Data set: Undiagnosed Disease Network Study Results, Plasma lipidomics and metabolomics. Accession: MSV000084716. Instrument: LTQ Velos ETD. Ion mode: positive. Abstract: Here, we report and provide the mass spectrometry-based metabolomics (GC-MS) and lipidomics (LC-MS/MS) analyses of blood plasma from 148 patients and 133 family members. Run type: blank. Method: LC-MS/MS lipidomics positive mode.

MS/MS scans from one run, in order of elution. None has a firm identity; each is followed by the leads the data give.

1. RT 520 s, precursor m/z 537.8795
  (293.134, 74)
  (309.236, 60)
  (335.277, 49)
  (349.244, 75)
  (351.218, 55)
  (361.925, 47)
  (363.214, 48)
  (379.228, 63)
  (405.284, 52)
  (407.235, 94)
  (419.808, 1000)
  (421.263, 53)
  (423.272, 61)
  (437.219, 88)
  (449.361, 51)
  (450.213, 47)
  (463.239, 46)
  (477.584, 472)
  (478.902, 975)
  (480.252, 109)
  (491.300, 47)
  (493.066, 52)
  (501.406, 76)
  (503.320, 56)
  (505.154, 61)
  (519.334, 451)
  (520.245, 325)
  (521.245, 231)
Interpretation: Likely inorganic or metal-containing ion. This scan alone may not settle the call. (p = 0.78)

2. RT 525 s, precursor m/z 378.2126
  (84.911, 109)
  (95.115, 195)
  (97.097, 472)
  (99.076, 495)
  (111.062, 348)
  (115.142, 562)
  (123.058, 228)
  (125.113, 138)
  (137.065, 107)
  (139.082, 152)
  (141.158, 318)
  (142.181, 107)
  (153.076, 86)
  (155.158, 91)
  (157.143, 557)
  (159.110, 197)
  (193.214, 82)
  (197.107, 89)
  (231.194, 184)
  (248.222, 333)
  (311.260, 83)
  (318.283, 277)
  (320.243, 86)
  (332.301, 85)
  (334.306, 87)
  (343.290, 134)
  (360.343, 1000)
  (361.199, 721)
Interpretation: Ion formula probably C17H32NO8+. This scan alone may not settle the call. Much of the strong signal is not assigned to this ion.

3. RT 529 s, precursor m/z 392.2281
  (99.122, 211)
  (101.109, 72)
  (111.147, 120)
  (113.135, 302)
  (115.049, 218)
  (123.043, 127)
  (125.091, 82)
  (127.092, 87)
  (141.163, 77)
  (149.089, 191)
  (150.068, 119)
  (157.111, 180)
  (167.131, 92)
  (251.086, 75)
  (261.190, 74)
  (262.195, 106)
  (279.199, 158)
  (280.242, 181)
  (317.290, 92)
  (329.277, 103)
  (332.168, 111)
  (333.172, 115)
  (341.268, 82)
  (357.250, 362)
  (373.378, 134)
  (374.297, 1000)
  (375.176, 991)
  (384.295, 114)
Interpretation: Ion formula probably C18H34NO8+. This scan alone may not settle the call.

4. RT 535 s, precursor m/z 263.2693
  (95.085, 14)
  (104.992, 122)
  (109.101, 26)
  (121.101, 17)
  (123.081, 37)
  (123.117, 23)
  (132.138, 1000) [C7H18NO+]
  (137.096, 24)
  (137.133, 14)
  (146.154, 16)
  (147.117, 16)
  (151.075, 15)
  (151.112, 15)
  (159.116, 14)
  (175.112, 19)
  (203.107, 33)
  (205.086, 20)
  (205.122, 16)
  (205.158, 14)
  (217.122, 26)
  (217.159, 27)
  (221.117, 18)
  (227.144, 23)
  (227.179, 14)
  (245.117, 36)
  (245.154, 83)
  (245.191, 28)
  (245.227, 44)
Interpretation: Ion formula probably C14H35N2O2+. (p = 0.74)

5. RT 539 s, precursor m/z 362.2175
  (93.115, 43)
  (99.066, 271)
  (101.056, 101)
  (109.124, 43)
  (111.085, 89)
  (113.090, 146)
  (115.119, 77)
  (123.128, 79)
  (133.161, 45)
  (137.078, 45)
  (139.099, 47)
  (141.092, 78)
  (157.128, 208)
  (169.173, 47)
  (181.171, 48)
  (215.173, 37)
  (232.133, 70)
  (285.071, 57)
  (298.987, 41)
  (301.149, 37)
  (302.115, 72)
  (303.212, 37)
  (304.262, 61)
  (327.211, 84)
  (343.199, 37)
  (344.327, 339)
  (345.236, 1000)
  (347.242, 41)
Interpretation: The ion is C17H32NO7+. This scan alone may not settle the call.

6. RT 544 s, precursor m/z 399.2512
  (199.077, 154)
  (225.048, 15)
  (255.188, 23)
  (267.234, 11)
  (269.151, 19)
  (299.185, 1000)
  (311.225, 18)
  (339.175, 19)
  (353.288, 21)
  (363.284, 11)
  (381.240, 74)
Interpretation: The ion is C18H40O7P+. This scan alone may not settle the call.

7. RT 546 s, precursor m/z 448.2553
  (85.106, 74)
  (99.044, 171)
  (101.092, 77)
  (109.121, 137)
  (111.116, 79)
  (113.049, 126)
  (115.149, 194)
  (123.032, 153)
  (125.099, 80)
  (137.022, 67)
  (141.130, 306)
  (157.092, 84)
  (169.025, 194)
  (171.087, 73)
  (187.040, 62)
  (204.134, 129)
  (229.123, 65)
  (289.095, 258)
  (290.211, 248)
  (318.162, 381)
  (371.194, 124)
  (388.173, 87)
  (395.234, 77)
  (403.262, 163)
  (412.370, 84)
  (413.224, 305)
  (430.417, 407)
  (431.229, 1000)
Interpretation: Precursor loses NH3 to 431.229. Small ions: 169.025 C6H5N2O4+, 115.149 C8H19+, 111.116 C8H15+.

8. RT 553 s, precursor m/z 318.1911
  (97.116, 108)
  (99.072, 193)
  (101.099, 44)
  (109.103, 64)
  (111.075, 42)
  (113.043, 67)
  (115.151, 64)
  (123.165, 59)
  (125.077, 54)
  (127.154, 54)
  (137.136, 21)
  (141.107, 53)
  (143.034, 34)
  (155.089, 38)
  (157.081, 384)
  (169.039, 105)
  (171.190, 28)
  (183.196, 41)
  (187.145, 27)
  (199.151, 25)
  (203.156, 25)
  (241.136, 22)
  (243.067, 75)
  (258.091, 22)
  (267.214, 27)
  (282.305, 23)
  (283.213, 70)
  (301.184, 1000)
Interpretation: The ion is C15H28NO6+. This scan alone may not settle the call. Much of the strong signal is not assigned to this ion.

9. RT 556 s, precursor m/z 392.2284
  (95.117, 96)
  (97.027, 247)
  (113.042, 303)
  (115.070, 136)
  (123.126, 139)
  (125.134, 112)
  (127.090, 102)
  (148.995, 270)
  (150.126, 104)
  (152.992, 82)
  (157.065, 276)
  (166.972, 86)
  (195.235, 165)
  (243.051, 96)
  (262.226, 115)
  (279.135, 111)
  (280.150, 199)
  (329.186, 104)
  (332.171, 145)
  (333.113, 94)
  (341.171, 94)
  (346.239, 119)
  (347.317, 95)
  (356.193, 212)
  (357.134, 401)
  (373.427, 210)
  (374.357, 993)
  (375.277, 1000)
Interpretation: Ion formula probably C18H34NO8+. This scan alone may not settle the call.

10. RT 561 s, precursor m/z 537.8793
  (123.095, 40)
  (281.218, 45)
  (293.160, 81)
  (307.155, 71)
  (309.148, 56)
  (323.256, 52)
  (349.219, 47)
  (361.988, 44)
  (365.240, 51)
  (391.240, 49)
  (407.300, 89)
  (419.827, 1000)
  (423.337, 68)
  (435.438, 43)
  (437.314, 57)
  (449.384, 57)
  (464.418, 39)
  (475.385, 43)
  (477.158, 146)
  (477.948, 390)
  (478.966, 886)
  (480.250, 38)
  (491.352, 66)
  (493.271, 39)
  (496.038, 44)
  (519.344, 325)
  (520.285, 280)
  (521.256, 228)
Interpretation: Likely inorganic or metal-containing ion. This scan alone may not settle the call. (p = 0.74)

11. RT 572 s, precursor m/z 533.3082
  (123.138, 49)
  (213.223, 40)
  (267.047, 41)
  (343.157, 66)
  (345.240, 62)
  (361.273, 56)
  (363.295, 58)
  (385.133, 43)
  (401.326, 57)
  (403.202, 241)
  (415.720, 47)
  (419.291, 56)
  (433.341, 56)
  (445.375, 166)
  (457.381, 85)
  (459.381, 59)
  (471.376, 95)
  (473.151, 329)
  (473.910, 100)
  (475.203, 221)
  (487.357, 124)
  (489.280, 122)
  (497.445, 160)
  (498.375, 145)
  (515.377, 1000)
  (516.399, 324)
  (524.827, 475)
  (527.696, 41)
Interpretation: Ion formula probably C28H46NaO8+. This scan alone may not settle the call.

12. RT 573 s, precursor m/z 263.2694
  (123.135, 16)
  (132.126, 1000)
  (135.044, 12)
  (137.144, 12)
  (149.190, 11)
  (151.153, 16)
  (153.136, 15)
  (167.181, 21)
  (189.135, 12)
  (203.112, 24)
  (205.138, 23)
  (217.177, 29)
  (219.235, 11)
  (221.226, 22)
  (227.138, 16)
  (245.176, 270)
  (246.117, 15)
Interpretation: Ion formula probably C14H35N2O2+. This scan alone may not settle the call. (p = 0.73)

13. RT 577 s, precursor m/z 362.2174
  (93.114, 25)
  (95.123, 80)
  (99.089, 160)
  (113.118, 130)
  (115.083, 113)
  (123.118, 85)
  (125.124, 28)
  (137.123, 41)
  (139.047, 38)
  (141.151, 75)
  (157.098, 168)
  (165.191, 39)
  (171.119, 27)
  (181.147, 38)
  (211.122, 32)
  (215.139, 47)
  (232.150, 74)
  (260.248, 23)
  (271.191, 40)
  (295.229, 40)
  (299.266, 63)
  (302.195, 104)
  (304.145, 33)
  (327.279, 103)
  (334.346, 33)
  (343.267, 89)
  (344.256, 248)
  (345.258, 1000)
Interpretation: The ion is C17H32NO7+. This scan alone may not settle the call.

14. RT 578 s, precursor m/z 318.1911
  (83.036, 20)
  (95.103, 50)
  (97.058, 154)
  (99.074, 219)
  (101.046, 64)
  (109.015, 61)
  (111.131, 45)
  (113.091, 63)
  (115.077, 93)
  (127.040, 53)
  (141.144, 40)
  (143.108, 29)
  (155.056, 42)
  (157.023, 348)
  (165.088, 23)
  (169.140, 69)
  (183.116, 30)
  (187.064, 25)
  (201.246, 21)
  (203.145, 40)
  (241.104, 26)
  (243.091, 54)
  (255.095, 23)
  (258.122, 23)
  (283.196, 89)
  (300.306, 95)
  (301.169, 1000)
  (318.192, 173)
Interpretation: Ion formula probably C15H28NO6+. This scan alone may not settle the call. Much of the strong signal is not assigned to this ion.

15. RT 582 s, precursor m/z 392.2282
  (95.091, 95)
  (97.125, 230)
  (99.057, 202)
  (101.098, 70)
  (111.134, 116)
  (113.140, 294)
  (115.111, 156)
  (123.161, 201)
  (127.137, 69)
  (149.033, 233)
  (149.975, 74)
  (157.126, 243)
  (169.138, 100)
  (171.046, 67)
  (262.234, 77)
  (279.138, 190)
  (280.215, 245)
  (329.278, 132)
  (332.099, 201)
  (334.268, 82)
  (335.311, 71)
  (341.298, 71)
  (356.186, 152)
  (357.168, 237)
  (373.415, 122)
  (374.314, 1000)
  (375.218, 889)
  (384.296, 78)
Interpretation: Ion formula probably C18H34NO8+. This scan alone may not settle the call.

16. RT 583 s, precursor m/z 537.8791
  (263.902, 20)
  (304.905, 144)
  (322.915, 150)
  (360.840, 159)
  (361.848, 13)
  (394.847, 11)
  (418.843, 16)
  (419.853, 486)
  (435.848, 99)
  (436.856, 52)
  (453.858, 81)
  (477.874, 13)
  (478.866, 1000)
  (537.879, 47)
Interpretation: Likely inorganic or metal-containing ion. (p = 0.80)

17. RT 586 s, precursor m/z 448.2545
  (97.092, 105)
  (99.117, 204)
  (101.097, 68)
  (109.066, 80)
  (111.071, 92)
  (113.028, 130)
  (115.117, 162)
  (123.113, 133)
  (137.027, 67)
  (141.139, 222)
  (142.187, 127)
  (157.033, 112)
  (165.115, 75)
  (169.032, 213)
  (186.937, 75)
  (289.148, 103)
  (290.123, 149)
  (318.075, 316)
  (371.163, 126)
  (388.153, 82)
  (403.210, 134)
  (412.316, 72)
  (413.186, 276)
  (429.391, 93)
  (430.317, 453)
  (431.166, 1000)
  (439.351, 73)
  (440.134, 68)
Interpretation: Small ions: 141.139 C8H17N2+, 101.097 C6H13O+, 99.117 C7H15+.

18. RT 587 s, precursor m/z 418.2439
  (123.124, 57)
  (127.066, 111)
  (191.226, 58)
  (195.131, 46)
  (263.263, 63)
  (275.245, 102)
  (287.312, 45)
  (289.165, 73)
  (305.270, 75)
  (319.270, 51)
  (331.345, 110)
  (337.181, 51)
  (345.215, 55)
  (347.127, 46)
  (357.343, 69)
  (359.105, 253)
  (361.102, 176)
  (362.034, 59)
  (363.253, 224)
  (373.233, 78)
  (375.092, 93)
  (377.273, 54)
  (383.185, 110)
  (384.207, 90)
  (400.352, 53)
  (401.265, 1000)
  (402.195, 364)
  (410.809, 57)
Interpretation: Ion formula probably C20H36NO8+. This scan alone may not settle the call. Much of the strong signal is not assigned to this ion.

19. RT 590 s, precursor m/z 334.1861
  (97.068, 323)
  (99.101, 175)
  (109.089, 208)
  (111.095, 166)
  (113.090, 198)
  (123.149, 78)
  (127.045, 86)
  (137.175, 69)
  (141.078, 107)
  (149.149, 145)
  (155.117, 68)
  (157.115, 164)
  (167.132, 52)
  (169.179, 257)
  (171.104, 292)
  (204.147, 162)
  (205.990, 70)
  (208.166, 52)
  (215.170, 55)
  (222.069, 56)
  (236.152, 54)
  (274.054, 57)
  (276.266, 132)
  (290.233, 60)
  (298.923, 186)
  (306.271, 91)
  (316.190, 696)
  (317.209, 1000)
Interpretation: The ion is C15H28NO7+. This scan alone may not settle the call.
